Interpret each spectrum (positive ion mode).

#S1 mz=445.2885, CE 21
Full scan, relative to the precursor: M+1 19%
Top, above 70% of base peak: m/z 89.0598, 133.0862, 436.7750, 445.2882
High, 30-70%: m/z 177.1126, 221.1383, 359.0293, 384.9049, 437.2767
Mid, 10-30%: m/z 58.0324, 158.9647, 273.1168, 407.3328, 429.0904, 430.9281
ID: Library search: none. Formula: undetermined. RT 22.0 min.

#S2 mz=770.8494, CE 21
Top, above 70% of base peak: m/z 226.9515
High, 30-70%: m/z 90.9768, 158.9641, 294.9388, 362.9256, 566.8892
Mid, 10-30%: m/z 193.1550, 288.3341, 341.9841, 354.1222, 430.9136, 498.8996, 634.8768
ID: Likely salt cluster ion: C11H7O18F6Na10+. RT 22.0 min.

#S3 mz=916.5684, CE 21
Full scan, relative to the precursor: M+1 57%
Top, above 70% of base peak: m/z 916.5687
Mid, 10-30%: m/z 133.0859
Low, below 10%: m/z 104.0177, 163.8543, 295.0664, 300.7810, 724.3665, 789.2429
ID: Best ion formula, uncertain: C40H86NO21+. A better scan would help confirm this. RT 22.0 min.

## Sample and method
Species: Homo sapiens; human cytomegalovirus
Instrument: Thermo Orbitrap Exploris 240
Preparation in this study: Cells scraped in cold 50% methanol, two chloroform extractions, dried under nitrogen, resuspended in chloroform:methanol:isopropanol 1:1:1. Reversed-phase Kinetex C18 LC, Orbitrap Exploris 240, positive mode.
Dose: 100 ug/mL
Method: positive mode, reversed phase C18
Treatment: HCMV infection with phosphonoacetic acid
Time: 72 hours post infection
Strain: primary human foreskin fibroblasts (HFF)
Material: cultured primary fibroblast cells
Title: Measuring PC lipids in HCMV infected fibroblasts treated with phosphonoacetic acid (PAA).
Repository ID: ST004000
